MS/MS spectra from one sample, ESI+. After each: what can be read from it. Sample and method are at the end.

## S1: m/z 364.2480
Strong [30-100%]: [364.2477 [C21H34NO4+ precursor]]
Medium [10-30%]: [171.1163 [C13H15+] 190.1221 [C12H16NO+] 347.1481]
Weak [0-10%]: [85.0647 [C5H9O+] 100.0755 [C5H10NO+] 105.0696 [C8H9+] 107.0853 [C8H11+] 109.0645 [C7H9O+] 113.0594 [C6H9O2+] 119.0850 [C9H11+] 121.1008 123.0801 [C8H11O+] 133.1008 140.1430 [C9H18N+] 145.1009 159.1168 [C12H15+] 161.0961 [C11H13O+] 179.1067 [C11H15O2+] 189.1270 [C13H17O+] 207.1007 [C12H15O3+] 208.1328 [C12H18NO2+] 211.1480 229.1583 [C16H21O+] 283.1323 283.1690 [C19H23O2+ (loss of C2H11NO2)] 298.2001 [C16H28NO4+ (loss of C5H6)] 300.2057 301.1420 311.1634 328.1584 329.1372 329.1741 346.1669 346.2375 [C21H32NO3+ (loss of H2O)] 347.1859]
Assignment: Ion formula probably C21H34NO4+. RT = 6.1 min

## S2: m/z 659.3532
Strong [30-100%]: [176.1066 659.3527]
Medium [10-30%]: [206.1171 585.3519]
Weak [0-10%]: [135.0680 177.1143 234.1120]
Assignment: Losses from the precursor: C2H2O3 to 585.3519. Tentative formulas, best first: C35H51N2O10+, score 0.25. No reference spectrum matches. RT = 6.1 min

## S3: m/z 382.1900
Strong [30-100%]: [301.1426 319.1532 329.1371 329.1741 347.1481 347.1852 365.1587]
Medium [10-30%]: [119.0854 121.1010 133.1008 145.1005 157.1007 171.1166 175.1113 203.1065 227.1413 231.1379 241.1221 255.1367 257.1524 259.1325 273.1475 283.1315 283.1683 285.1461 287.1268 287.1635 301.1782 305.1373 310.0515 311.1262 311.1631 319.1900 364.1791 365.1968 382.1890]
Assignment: Reads as metal adduct ion. RT = 6.0 min

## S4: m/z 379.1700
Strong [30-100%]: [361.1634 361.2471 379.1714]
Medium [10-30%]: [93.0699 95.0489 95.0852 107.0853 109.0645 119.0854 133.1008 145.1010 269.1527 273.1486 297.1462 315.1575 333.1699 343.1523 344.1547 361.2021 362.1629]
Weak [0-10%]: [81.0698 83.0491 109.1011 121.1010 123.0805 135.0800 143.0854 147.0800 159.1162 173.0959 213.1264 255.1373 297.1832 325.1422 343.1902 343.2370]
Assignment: Small ions: 159.1162 C12H15+, 143.0854 C11H11+, 135.0800 C9H11O+, 123.0805 C8H11O+, 119.0854 C9H11+, 109.1011 C8H13+, 109.0645 C7H9O+, 107.0853 C8H11+, 95.0852 C7H11+, 95.0489 C6H7O+, 93.0699 C7H9+, 83.0491 C5H7O+, 81.0698 C6H9+. No confident formula. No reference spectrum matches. RT = 6.3 min

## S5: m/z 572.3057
Strong [30-100%]: [107.0852 [C8H11+] 109.0646 [C7H9O+] 111.0437 [C6H7O2+] 125.0595 [C7H9O2+] 133.1006 143.0705 [C7H11O3+] 145.1006 153.0544 [C8H9O3+] 155.0699 [C8H11O3+] 169.0857 [C9H13O3+] 171.1160 [C13H15+] 173.0805 [C8H13O4+] 219.1011 [C13H15O3+] 223.1318 [C13H19O3+] 225.1108 [C12H17O4+] 245.1156 287.1630 [C18H23O3+] 441.2266 [C26H33O6+] 459.2369 [C26H35O7+] 477.2503]
Medium [10-30%]: [83.0490 [C5H7O+] 91.0537 [C7H7+] 93.0699 [C7H9+] 95.0490 [C6H7O+] 97.0645 [C6H9O+] 105.0698 [C8H9+] 113.0593 [C6H9O2+] 119.0852 [C9H11+] 131.0852 [C10H11+] 161.0961 [C11H13O+] 183.1159 [C14H15+] 193.0860 [C11H13O3+] 207.1006 [C12H15O3+] 269.1519 306.2407 423.2186]
Assignment: C28H46NO11+; most likely C28H42O11 as [M+NH4]+. No structure assigned. RT = 6.6 min

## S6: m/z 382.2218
Strong [30-100%]: [115.0751 [C6H11O2+] 117.0907 [C6H13O2+] 283.1688 [C19H23O2+ (loss of CH9NO4)] 329.1375 329.1744 [C20H25O4+ (loss of 2 H2O + NH3)] 347.1478 347.1856 [C20H27O5+ (loss of H2O + NH3)] 365.1586]
Medium [10-30%]: [97.0646 [C6H9O+] 135.0800 [C9H11O+] 139.0750 [C8H11O2+] 145.1010 153.0909 [C9H13O2+] 175.1328 [C9H19O3+] 185.1313 [C14H17+] 231.1591 [C12H23O4+] 255.1379 [C17H19O2+] 271.1674 273.1479 [C17H21O3+] 301.1429 [C18H21O4+ (loss of C2H11NO2)] 301.1791 [C19H25O3+ (loss of CH7NO3)] 311.1635 [C20H23O3+ (loss of H9NO3)] 319.1536 [C18H23O5+ (loss of C2H9NO)] 365.1970]
Weak [0-10%]: [93.0698 [C7H9+] 107.0855 [C8H11+] 119.0854 [C9H11+] 131.0855 [C10H11+] 241.1219 257.1529 [C17H21O2+] 259.1324 281.1629 283.1329 [C18H19O3+ (loss of C2H13NO3)] 303.1583 [C18H23O4+ (loss of C2H9NO2)] 305.1374 [C17H21O5+ (loss of C3H11NO)] 319.1896 [C19H27O4+ (loss of CH5NO2)]]
Assignment: C20H32NO6+; most likely C20H28O6 as [M+NH4]+. No structure assigned. This scan alone may not settle the call. RT = 6.4 min

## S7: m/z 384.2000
Strong [30-100%]: [117.0907 [C6H13O2+] 175.1325 [C9H19O3+]]
Medium [10-30%]: [233.1743 [C12H25O4+] 331.1530 [C19H23O5+ (loss of 2 H2O + NH3)] 349.1640 [C19H25O6+ (loss of H2O + NH3)] 367.2682]
Weak [0-10%]: [97.0644 98.0963 99.0803 [C6H11O+] 101.0958 115.0750 [C6H11O2+] 123.0805 159.1162 171.1161 193.1430 229.1226 243.1367 251.1847 257.1532 261.1482 271.1320 275.1631 285.1476 [C18H21O3+ (loss of CH9NO4)] 289.1426 303.1581 [C18H23O4+ (loss of CH7NO3)] 307.1528 313.1422 313.1782 321.1326 321.1692 [C18H25O5+ (loss of CH5NO2)] 331.1903 343.1508 349.1267 349.2011 367.1746 [C19H27O7+ (loss of NH3)] 384.1985 [C19H30NO7+ precursor]]
Assignment: C19H30NO7+; most likely C19H26O7 as [M+NH4]+. No structure assigned. RT = 6.2 min

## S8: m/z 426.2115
Strong [30-100%]: [391.1732 [C21H27O7+ (loss of H2O + NH3)] 408.2291]
Medium [10-30%]: [327.1583 [C20H23O4+ (loss of CH9NO4)] 345.1690 [C20H25O5+ (loss of CH7NO3)] 355.1525 [C21H23O5+ (loss of H9NO3)] 363.1795 [C20H27O6+ (loss of CH5NO2)] 373.1630 [C21H25O6+ (loss of 2 H2O + NH3)] 373.2021 409.1855 [C21H29O8+ (loss of NH3)]]
Weak [0-10%]: [81.0699 [C6H9+] 91.0541 [C7H7+] 93.0697 [C7H9+] 105.0697 [C8H9+] 107.0852 [C8H11+] 119.0854 [C9H11+] 121.1007 123.0800 [C8H11O+] 135.0798 [C9H11O+] 145.1007 147.0803 [C10H11O+] 149.0955 [C10H13O+] 157.1007 [C12H13+] 171.1166 [C13H15+] 185.1319 [C14H17+] 285.1474 [C18H21O3+] 299.1624 [C19H23O3+] 309.1473 [C20H21O3+] 313.1419 [C19H21O4+] 317.1743 [C19H25O4+] 327.1946 331.1530 [C19H23O5+ (loss of C2H9NO3)] 345.2064 349.1650 [C19H25O6+ (loss of C2H7NO2)] 355.1899 391.1351 391.2133]
Assignment: C21H32NO8+; most likely C21H28O8 as [M+NH4]+. No structure assigned. RT = 6.3 min

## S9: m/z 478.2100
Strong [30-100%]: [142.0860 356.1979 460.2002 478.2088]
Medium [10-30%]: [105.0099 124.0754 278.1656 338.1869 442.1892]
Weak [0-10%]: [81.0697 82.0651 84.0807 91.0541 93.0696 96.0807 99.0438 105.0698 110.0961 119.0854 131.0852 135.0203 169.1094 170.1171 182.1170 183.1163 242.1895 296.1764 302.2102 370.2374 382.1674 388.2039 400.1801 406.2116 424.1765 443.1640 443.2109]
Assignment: Losses from the precursor: H2O to 460.2002, 2 H2O to 442.1892. Small ions: 142.0860 C7H12NO2+, 124.0754 C7H10NO+. Tentative formulas, best first: C23H33N3O6P+, score 0.25; C24H33ClN3O5+, score 0.15. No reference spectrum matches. RT = 6.2 min

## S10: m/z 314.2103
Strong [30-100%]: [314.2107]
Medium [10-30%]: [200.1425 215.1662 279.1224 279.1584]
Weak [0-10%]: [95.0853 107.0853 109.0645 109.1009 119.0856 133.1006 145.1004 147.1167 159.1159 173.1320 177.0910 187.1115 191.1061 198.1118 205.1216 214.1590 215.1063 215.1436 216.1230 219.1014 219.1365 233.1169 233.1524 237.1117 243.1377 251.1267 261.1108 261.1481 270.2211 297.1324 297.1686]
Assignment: Small ions: 173.1320 C13H17+, 159.1159 C12H15+, 147.1167 C11H15+, 119.0856 C9H11+, 109.1009 C8H13+, 109.0645 C7H9O+, 107.0853 C8H11+, 95.0853 C7H11+. No confident formula. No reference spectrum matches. RT = 6.1 min

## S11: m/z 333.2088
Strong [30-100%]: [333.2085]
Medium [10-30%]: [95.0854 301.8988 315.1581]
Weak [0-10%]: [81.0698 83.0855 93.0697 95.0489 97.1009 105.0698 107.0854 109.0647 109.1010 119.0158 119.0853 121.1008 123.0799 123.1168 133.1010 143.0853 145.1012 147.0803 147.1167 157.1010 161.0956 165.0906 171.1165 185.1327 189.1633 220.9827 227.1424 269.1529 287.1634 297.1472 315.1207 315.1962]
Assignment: Small ions: 171.1165 C13H15+, 157.1010 C12H13+, 147.1167 C11H15+, 143.0853 C11H11+, 123.1168 C9H15+, 123.0799 C8H11O+, 119.0853 C9H11+, 109.1010 C8H13+, 109.0647 C7H9O+, 107.0854 C8H11+, 105.0698 C8H9+, 97.1009 C7H13+, 95.0854 C7H11+, 95.0489 C6H7O+, 93.0697 C7H9+, 83.0855 C6H11+, 81.0698 C6H9+. No confident formula. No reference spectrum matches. RT = 6.2 min

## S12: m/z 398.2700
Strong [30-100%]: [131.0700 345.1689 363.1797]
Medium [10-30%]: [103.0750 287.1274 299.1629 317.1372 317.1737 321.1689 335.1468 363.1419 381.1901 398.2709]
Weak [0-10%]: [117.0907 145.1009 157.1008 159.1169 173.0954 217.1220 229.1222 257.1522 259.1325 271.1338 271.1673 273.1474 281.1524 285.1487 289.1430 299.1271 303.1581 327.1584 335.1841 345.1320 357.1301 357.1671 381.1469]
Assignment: Small ions: 159.1169 C12H15+, 157.1008 C12H13+, 131.0700 C6H11O3+, 117.0907 C6H13O2+, 103.0750 C5H11O2+. No confident formula. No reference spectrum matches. RT = 6.4 min

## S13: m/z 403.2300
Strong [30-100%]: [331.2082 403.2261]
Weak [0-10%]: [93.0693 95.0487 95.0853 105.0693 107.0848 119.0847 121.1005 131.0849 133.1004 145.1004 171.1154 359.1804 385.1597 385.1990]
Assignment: Tentative formulas, best first: C18H36NaO8+, score 0.08. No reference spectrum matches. RT = 6.4 min

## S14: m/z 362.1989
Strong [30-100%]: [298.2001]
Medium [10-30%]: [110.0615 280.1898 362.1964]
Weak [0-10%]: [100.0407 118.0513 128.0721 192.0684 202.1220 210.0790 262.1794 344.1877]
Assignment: Tentative formulas, best first: C17H32NO5S+, score 0.83. If right, neutral C17H31NO5S, [M+H]+. Assuming C17H32NO5S+: assigned ions: 344.1877 C17H30NO4S+, 298.2001 C16H28NO4+, 280.1898 C16H26NO3+, 210.0790 C7H16NO4S+, 192.0684 C7H14NO3S+. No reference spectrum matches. RT = 6.1 min

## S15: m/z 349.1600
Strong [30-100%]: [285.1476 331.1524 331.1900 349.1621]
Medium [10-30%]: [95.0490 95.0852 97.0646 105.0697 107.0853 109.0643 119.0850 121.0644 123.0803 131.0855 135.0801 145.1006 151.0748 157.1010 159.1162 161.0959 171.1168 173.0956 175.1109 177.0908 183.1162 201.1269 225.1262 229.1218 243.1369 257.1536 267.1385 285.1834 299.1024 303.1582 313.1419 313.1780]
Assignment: Small ions: 171.1168 C13H15+, 159.1162 C12H15+, 157.1010 C12H13+, 135.0801 C9H11O+, 131.0855 C10H11+, 123.0803 C8H11O+, 121.0644 C8H9O+, 119.0850 C9H11+, 109.0643 C7H9O+, 107.0853 C8H11+, 105.0697 C8H9+, 97.0646 C6H9O+, 95.0852 C7H11+, 95.0490 C6H7O+. No confident formula. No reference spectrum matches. RT = 6.3 min

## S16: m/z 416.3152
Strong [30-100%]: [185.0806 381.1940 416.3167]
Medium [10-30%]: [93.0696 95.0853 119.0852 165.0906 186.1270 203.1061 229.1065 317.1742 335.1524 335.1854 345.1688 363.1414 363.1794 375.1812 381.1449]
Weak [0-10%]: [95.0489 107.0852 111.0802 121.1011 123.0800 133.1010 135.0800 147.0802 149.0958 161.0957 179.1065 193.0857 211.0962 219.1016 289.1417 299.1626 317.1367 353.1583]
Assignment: Ion formula probably C26H42NO3+. RT = 6.3 min
